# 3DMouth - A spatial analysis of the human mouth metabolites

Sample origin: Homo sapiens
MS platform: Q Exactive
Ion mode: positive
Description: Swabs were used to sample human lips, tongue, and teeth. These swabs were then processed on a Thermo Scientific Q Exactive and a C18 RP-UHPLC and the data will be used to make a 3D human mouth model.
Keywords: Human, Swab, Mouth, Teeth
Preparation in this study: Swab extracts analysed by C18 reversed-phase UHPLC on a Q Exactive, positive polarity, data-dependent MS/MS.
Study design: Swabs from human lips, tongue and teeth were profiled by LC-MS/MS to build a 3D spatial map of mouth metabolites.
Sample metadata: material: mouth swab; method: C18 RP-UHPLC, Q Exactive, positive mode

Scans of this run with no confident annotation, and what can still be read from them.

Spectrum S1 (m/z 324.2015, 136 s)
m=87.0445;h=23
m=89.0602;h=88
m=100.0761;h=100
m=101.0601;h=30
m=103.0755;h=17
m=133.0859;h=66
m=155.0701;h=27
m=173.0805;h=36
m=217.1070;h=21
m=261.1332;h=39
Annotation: Best ion formula, uncertain: C14H30NO7+. This scan alone may not settle the call.
Peak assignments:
- 261.1332 C12H21O6+ (loss of C2H9NO)
- 133.0859 C6H13O3+ (loss of C8H17NO4)
- 103.0755 C5H11O2+
- 101.0601 C5H9O2+
- 89.0602 C4H9O2+
- 87.0445 C4H7O2+

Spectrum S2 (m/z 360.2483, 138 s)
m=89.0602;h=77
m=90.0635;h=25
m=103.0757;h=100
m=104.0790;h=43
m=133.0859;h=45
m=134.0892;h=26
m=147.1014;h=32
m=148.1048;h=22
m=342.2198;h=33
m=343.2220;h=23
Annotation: Losses from the precursor: NH3 to 343.2220. Ranked ion formulas (unconfirmed): C17H34N3O5+ (score 0.75, explains 62%). Top candidate: [M+H]+ of C17H33N3O5. Under C17H34N3O5+: fragment formulas: 343.2220 C17H31N2O5+, 147.1014 C7H15O3+, 103.0757 C5H11O2+. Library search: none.

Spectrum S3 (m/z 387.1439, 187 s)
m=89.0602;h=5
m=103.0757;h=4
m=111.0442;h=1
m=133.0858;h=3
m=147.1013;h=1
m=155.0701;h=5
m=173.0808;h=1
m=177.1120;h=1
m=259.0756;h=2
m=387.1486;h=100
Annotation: Fragments with one fitting formula: 89.0602 C4H9O2+. Possible markers: 89.0602 (polyethylene glycol unit). No formula scored well. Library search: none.

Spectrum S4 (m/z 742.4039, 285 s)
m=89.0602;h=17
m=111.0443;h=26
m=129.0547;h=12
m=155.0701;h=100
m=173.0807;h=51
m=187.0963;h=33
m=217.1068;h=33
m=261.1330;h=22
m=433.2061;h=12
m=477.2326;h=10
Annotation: Fragments with one fitting formula: 89.0602 C4H9O2+. Possible markers: 89.0602 (polyethylene glycol unit). Ranked ion formulas (unconfirmed): C37H60NO14+ (score 0.10, explains 96%). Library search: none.

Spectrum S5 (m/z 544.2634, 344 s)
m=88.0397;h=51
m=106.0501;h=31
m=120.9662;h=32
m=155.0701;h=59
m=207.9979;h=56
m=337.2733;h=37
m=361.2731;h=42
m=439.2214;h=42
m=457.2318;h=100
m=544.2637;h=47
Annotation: Best ion formula, uncertain: C24H44NNaO9P+. This ion alone may not settle the call.
Peak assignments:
- 544.2637 C24H44NNaO9P+ (precursor)
- 439.2214 C21H37NaO6P+ (loss of C3H7NO3)
- 207.9979 C3H8NNaO6P+
- 106.0501 C3H8NO3+
- 88.0397 C3H6NO2+

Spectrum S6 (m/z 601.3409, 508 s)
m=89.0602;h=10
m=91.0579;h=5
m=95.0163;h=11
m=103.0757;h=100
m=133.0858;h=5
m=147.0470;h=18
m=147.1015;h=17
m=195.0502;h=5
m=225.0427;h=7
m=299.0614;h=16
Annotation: Fragments with one fitting formula: 89.0602 C4H9O2+. Ranked ion formulas (unconfirmed): C31H53O9S+ (score 0.16, explains 96%). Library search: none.
